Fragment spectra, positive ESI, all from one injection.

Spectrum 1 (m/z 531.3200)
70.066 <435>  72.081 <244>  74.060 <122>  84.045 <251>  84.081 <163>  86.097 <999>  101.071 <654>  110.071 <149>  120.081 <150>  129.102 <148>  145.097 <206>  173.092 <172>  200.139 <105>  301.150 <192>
Fragments with one fitting formula: 173.092 C7H13N2O3+, 145.097 C6H13N2O2+, 120.081 C8H10N+, 110.071 C5H8N3+, 101.071 C4H9N2O+, 86.097 C5H12N+, 84.081 C5H10N+, 84.045 C4H6NO+, 74.060 C3H8NO+, 72.081 C4H10N+, 70.066 C4H8N+. Possible markers: 120.081 (phenylalanine immonium), 86.097 (leucine or isoleucine immonium), 84.081 (lysine or pipecolate immonium). tR 139 s.

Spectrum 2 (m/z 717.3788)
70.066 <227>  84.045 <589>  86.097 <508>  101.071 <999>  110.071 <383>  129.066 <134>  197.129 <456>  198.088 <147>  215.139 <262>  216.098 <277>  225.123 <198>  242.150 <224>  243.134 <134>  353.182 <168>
Fragments with one fitting formula: 129.066 C5H9N2O2+, 110.071 C5H8N3+, 101.071 C4H9N2O+, 86.097 C5H12N+, 84.045 C4H6NO+, 70.066 C4H8N+. Possible markers: 110.071 (histidine immonium), 86.097 (leucine or isoleucine immonium), 84.045 (glutamate or glutamine fragment). tR 148 s.

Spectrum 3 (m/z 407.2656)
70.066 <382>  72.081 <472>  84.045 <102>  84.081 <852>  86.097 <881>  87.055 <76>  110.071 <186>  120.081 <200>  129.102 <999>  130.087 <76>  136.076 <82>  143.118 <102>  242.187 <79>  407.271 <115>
Ion C21H35N4O4+, likely [M+H]+ of C21H34N4O4; structure open. Estimated probability 0.96. tR 148 s.
Peaks: 407.271 = C21H35N4O4+ (precursor) | 242.187 = C12H24N3O2+ loss of C9H11NO2 | 143.118 = C7H15N2O+ | 136.076 = C8H10NO+ | 130.087 = C6H12NO2+ | 120.081 = C8H10N+ | 110.071 = C5H8N3+ | 87.055 = C3H7N2O+ | 86.097 = C5H12N+ | 84.081 = C5H10N+ | 84.045 = C4H6NO+ | 72.081 = C4H10N+ | 70.066 = C4H8N+
Candidates for C21H34N4O4 [M+H]+, with the chance of each: Lys-Leu-Phe, CC(C)CC(NC(=O)C(N)CCCCN)C(=O)NC(Cc1ccccc1)C(=O)O (0.17) | Lys-Ile-Phe, CCC(C)C(NC(=O)C(N)CCCCN)C(=O)NC(Cc1ccccc1)C(=O)O (0.12) | Leu-Lys-Phe, CC(C)CC(N)C(=O)NC(CCCCN)C(=O)NC(Cc1ccccc1)C(=O)O (0.05) | not listed (0.66)

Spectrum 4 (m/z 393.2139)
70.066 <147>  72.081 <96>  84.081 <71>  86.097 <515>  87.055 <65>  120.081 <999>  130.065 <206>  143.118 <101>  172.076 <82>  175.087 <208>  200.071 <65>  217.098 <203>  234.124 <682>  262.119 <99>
[M+H]+ of C19H28N4O5; a weak lead is Asn-Phe-Leu, CC(C)CC(NC(=O)C(Cc1ccccc1)NC(=O)C(N)CC(N)=O)C(=O)O or something close to it. Estimated probability 0.53. tR 175 s.
Peaks: 262.119 = C13H16N3O3+ loss of C6H13NO2 | 234.124 = C12H16N3O2+ loss of C7H13NO3 | 217.098 = C12H13N2O2+ loss of C7H16N2O3 | 200.071 = C12H10NO2+ loss of C7H19N3O3 | 175.087 = C10H11N2O+ | 172.076 = C11H10NO+ | 143.118 = C7H15N2O+ | 130.065 = C9H8N+ | 120.081 = C8H10N+ | 87.055 = C3H7N2O+ | 86.097 = C5H12N+ | 84.081 = C5H10N+ | 72.081 = C4H10N+ | 70.066 = C4H8N+
Candidates for C19H28N4O5 [M+H]+, with the chance of each: Asn-Phe-Leu, CC(C)CC(NC(=O)C(Cc1ccccc1)NC(=O)C(N)CC(N)=O)C(=O)O (0.32) | Asn-Phe-Ile, CCC(C)C(NC(=O)C(Cc1ccccc1)NC(=O)C(N)CC(N)=O)C(=O)O (0.09) | not listed (0.59)

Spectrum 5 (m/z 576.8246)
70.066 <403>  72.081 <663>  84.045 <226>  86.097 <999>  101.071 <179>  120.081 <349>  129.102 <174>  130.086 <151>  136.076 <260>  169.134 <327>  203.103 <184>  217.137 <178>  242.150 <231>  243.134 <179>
Fragments with one fitting formula: 169.134 C9H17N2O+, 136.076 C8H10NO+, 130.086 C6H12NO2+, 120.081 C8H10N+, 101.071 C4H9N2O+, 86.097 C5H12N+, 84.045 C4H6NO+, 72.081 C4H10N+, 70.066 C4H8N+. Possible markers: 136.076 (tyrosine immonium), 120.081 (phenylalanine immonium), 86.097 (leucine or isoleucine immonium). tR 179 s.

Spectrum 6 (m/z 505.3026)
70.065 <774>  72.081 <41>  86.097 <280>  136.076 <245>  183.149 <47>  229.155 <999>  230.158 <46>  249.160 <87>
[M+H]+ of C26H40N4O6; a weak lead is CCC(C)C(NC(=O)C1CCCN1C(=O)C(NC(=O)C(N)Cc1ccc(O)cc1)C(C)CC)C(=O)O or something close to it. Estimated probability 0.53. tR 184 s.
Peaks: 249.160 = C14H21N2O2+ | 229.155 = C11H21N2O3+ | 183.149 = C10H19N2O+ | 136.076 = C8H10NO+ | 86.097 = C5H12N+ | 72.081 = C4H10N+ | 70.065 = C4H8N+

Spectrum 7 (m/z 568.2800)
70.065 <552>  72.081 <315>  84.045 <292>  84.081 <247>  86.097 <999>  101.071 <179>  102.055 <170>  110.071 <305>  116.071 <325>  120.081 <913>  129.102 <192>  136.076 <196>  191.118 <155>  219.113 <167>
Fragments with one fitting formula: 136.076 C8H10NO+, 120.081 C8H10N+, 116.071 C5H10NO2+, 110.071 C5H8N3+, 102.055 C4H8NO2+, 101.071 C4H9N2O+, 86.097 C5H12N+, 84.081 C5H10N+, 84.045 C4H6NO+, 72.081 C4H10N+, 70.065 C4H8N+. Possible markers: 136.076 (tyrosine immonium), 120.081 (phenylalanine immonium), 110.071 (histidine immonium). Formula candidates: C34H38N3O5+ (100% of fragment height). tR 186 s.

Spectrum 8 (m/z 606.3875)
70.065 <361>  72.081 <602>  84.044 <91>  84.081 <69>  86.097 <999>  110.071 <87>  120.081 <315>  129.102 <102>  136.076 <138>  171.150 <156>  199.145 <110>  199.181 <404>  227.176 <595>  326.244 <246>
Fragments with one fitting formula: 171.150 C9H19N2O+, 136.076 C8H10NO+, 120.081 C8H10N+, 110.071 C5H8N3+, 86.097 C5H12N+, 84.081 C5H10N+, 84.044 C4H6NO+, 72.081 C4H10N+, 70.065 C4H8N+. Possible markers: 120.081 (phenylalanine immonium), 86.097 (leucine or isoleucine immonium), 70.065 (proline immonium). Formula candidates: C31H52N5O7+ (100% of fragment height). tR 202 s.

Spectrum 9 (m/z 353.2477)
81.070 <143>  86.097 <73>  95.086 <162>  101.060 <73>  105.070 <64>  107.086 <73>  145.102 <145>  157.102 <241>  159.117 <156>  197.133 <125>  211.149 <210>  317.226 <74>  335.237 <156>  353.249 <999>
Losses from the precursor: H2O to 335.237, 2 H2O to 317.226. Fragments with one fitting formula: 159.117 C12H15+, 157.102 C12H13+, 145.102 C11H13+, 107.086 C8H11+, 105.070 C8H9+, 101.060 C5H9O2+, 95.086 C7H11+, 86.097 C5H12N+, 81.070 C6H9+. Possible markers: 86.097 (leucine or isoleucine immonium). tR 238 s.

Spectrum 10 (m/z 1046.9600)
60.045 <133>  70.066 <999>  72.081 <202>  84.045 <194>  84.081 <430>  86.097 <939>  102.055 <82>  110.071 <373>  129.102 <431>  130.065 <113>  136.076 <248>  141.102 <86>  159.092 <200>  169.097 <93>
Fragments with one fitting formula: 169.097 C8H13N2O2+, 159.092 C10H11N2+, 141.102 C7H13N2O+, 136.076 C8H10NO+, 130.065 C9H8N+, 110.071 C5H8N3+, 102.055 C4H8NO2+, 86.097 C5H12N+, 84.081 C5H10N+, 84.045 C4H6NO+, 72.081 C4H10N+, 70.066 C4H8N+, 60.045 C2H6NO+. Possible markers: 159.092 (tryptophan immonium), 136.076 (tyrosine immonium), 110.071 (histidine immonium). tR 264 s.

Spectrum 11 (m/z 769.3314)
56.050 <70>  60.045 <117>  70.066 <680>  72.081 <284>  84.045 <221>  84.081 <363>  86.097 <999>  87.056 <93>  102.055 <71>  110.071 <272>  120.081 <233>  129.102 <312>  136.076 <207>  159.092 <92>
Fragments with one fitting formula: 159.092 C10H11N2+, 136.076 C8H10NO+, 120.081 C8H10N+, 110.071 C5H8N3+, 102.055 C4H8NO2+, 87.056 C3H7N2O+, 86.097 C5H12N+, 84.081 C5H10N+, 84.045 C4H6NO+, 72.081 C4H10N+, 70.066 C4H8N+, 60.045 C2H6NO+, 56.050 C3H6N+. Possible markers: 136.076 (tyrosine immonium), 120.081 (phenylalanine immonium), 110.071 (histidine immonium). tR 264 s.

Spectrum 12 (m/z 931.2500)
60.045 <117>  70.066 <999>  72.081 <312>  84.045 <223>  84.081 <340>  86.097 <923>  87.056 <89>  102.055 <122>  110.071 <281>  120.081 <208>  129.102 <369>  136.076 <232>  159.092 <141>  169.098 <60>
Fragments with one fitting formula: 169.098 C8H13N2O2+, 159.092 C10H11N2+, 136.076 C8H10NO+, 120.081 C8H10N+, 110.071 C5H8N3+, 102.055 C4H8NO2+, 87.056 C3H7N2O+, 86.097 C5H12N+, 84.081 C5H10N+, 84.045 C4H6NO+, 72.081 C4H10N+, 70.066 C4H8N+, 60.045 C2H6NO+. Possible markers: 136.076 (tyrosine immonium), 120.081 (phenylalanine immonium), 110.071 (histidine immonium). tR 271 s.

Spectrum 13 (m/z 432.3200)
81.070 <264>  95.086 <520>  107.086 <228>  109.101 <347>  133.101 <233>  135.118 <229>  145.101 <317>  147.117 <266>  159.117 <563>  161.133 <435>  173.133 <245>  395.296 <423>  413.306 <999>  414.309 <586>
Losses from the precursor: H2O to 414.309. Fragments with one fitting formula: 173.133 C13H17+, 161.133 C12H17+, 159.117 C12H15+, 147.117 C11H15+, 145.101 C11H13+, 135.118 C10H15+, 133.101 C10H13+, 109.101 C8H13+, 107.086 C8H11+, 95.086 C7H11+, 81.070 C6H9+. tR 277 s.

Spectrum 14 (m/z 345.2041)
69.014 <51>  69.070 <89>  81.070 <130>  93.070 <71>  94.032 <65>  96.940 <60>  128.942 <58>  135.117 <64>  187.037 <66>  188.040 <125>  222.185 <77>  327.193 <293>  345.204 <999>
Ion formula probably C19H30NaO4+. Estimated probability 0.56. tR 287 s.
Peaks: 345.204 = C19H30NaO4+ (precursor) | 327.193 = C19H28NaO3+ loss of H2O | 187.037 = C9H8NaO3+ loss of C10H22O | 135.117 = C10H15+ | 93.070 = C7H9+ | 81.070 = C6H9+ | 69.070 = C5H9+

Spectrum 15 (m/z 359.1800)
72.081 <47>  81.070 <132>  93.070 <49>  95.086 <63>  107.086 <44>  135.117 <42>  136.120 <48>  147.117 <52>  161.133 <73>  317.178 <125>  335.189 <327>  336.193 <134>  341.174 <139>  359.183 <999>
Fragments with one fitting formula: 161.133 C12H17+, 147.117 C11H15+, 135.117 C10H15+, 107.086 C8H11+, 95.086 C7H11+, 93.070 C7H9+, 81.070 C6H9+, 72.081 C4H10N+. tR 297 s.

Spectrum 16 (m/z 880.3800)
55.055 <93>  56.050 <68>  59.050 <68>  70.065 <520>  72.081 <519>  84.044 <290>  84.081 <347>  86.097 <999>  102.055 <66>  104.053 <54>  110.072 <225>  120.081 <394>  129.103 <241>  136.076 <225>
Fragments with one fitting formula: 136.076 C8H10NO+, 120.081 C8H10N+, 110.072 C5H8N3+, 102.055 C4H8NO2+, 86.097 C5H12N+, 84.081 C5H10N+, 84.044 C4H6NO+, 72.081 C4H10N+, 70.065 C4H8N+, 59.050 C3H7O+, 56.050 C3H6N+, 55.055 C4H7+. Possible markers: 136.076 (tyrosine immonium), 120.081 (phenylalanine immonium), 110.072 (histidine immonium). tR 305 s.

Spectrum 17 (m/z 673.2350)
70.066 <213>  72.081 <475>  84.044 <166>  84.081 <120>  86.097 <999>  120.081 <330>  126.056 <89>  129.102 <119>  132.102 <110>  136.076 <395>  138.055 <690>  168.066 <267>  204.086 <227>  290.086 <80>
Fragments with one fitting formula: 168.066 C8H10NO3+, 138.055 C7H8NO2+, 136.076 C8H10NO+, 132.102 C6H14NO2+, 126.056 C6H8NO2+, 120.081 C8H10N+, 86.097 C5H12N+, 84.081 C5H10N+, 84.044 C4H6NO+, 72.081 C4H10N+, 70.066 C4H8N+. Possible markers: 136.076 (tyrosine immonium), 120.081 (phenylalanine immonium), 86.097 (leucine or isoleucine immonium). tR 313 s.

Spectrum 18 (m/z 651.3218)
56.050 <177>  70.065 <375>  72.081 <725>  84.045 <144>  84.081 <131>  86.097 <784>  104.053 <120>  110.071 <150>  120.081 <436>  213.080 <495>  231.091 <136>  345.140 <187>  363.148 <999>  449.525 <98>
Fragments with one fitting formula: 120.081 C8H10N+, 110.071 C5H8N3+, 86.097 C5H12N+, 84.081 C5H10N+, 84.045 C4H6NO+, 72.081 C4H10N+, 70.065 C4H8N+, 56.050 C3H6N+. Possible markers: 120.081 (phenylalanine immonium), 86.097 (leucine or isoleucine immonium), 70.065 (proline immonium). tR 314 s.

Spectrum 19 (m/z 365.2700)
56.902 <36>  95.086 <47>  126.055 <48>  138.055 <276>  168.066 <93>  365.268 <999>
Fragments with one fitting formula: 138.055 C7H8NO2+, 126.055 C6H8NO2+, 95.086 C7H11+. tR 317 s.

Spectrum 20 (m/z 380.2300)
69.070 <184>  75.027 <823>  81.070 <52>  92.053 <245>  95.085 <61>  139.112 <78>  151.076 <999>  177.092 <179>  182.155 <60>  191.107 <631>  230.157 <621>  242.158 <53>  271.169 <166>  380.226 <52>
Fragments with one fitting formula: 139.112 C9H15O+, 95.085 C7H11+, 81.070 C6H9+, 69.070 C5H9+. tR 322 s.

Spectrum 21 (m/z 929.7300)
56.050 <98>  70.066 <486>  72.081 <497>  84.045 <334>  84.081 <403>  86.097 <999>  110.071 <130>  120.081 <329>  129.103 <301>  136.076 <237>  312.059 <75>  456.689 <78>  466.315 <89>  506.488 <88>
Fragments with one fitting formula: 136.076 C8H10NO+, 120.081 C8H10N+, 110.071 C5H8N3+, 86.097 C5H12N+, 84.081 C5H10N+, 84.045 C4H6NO+, 72.081 C4H10N+, 70.066 C4H8N+, 56.050 C3H6N+. Possible markers: 136.076 (tyrosine immonium), 120.081 (phenylalanine immonium), 86.097 (leucine or isoleucine immonium). tR 327 s.

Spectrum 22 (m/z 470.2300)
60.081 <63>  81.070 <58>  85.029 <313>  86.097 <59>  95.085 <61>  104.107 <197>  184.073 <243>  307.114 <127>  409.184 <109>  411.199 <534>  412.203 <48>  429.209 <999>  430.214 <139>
Fragments with one fitting formula: 104.107 C5H14NO+, 95.085 C7H11+, 86.097 C5H12N+, 85.029 C4H5O2+, 81.070 C6H9+, 60.081 C3H10N+. Possible markers: 104.107 (choline), 85.029 (the acylcarnitine marker). tR 346 s.

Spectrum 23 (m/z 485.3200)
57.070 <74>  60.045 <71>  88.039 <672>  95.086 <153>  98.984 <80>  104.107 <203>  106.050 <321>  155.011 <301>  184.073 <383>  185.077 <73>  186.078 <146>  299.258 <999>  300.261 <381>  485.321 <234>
Fragments with one fitting formula: 106.050 C3H8NO3+, 104.107 C5H14NO+, 95.086 C7H11+, 88.039 C3H6NO2+, 60.045 C2H6NO+, 57.070 C4H9+. Possible markers: 104.107 (choline). tR 348 s.

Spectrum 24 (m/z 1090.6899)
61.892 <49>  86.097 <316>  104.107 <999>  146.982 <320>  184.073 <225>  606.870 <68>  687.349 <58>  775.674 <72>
Fragments with one fitting formula: 104.107 C5H14NO+, 86.097 C5H12N+. Possible markers: 104.107 (choline). tR 378 s.

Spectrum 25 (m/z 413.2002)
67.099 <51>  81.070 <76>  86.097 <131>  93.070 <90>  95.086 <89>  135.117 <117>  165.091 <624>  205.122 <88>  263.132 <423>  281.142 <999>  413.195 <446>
Fragments with one fitting formula: 135.117 C10H15+, 95.086 C7H11+, 93.070 C7H9+, 86.097 C5H12N+, 81.070 C6H9+. Formula candidates: C22H29N4O2S+ (95% of fragment height); C24H30ClN2O2+ (95% of fragment height). tR 391 s.

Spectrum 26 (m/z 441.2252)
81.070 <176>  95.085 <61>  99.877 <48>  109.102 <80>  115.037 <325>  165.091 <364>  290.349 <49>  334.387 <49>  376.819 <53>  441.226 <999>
Ion formula probably C24H34NaO6+. Estimated probability 0.73. tR 399 s.
Peaks: 441.226 = C24H34NaO6+ (precursor) | 165.091 = C10H13O2+ | 115.037 = C3H8NaO3+ | 109.102 = C8H13+ | 95.085 = C7H11+ | 81.070 = C6H9+

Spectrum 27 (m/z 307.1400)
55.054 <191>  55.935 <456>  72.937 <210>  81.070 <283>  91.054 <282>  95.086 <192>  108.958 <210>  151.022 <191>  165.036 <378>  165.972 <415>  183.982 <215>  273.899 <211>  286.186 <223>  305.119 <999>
Fragments with one fitting formula: 95.086 C7H11+, 91.054 C7H7+, 81.070 C6H9+, 55.054 C4H7+. Possible markers: 91.054 (benzyl or tropylium). tR 435 s.

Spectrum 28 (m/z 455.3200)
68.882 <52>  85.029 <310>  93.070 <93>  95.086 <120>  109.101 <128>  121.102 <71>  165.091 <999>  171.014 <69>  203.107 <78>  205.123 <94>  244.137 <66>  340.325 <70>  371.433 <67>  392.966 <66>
Fragments with one fitting formula: 121.102 C9H13+, 109.101 C8H13+, 95.086 C7H11+, 93.070 C7H9+, 85.029 C4H5O2+. Formula candidates: C22H47O9+ (74% of fragment height). tR 442 s.

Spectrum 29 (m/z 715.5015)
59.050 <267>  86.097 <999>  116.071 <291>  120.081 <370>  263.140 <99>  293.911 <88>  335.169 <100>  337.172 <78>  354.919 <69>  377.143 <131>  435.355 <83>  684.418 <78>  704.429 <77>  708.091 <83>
Ion C40H67N4O7+, likely [M+H]+ of C40H66N4O7; structure open. Likely class: Polypeptides. Estimated probability 0.89. tR 473 s.
Peaks: 435.355 = C21H47N4O5+ | 377.143 = C26H19NO2+• | 337.172 = C12H25N4O7+ | 263.140 = C14H19N2O3+ | 120.081 = C8H10N+ | 116.071 = C5H10NO2+ | 86.097 = C5H12N+ | 59.050 = C3H7O+

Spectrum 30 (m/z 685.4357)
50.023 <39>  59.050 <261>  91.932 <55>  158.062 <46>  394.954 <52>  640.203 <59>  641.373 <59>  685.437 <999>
Tentatively Tris(2,4-di-tert-butylphenyl)phosphate, CC(C)(C)c1ccc(OP(=O)(Oc2ccc(C(C)(C)C)cc2C(C)(C)C)Oc2ccc(C(C)(C)C)cc2C(C)(C)C)c(C(C)(C)C)c1 (C42H63O4P, [M+Na]+). Another ion of the same compound would help confirm this. Estimated probability 0.58. tR 633 s.
Peaks: 685.437 = C42H63NaO4P+ (precursor) | 641.373 = C39H55NaO4P+ loss of C3H8 | 59.050 = C3H7O+

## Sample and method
Organism: Mus musculus
MS platform: Q Exactive
Extract: methanol-water (1:1)
Material: caecum
Method: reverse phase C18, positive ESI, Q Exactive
Project: ABX 3D Mouse Plates 1-16
Keywords: 3DMouse
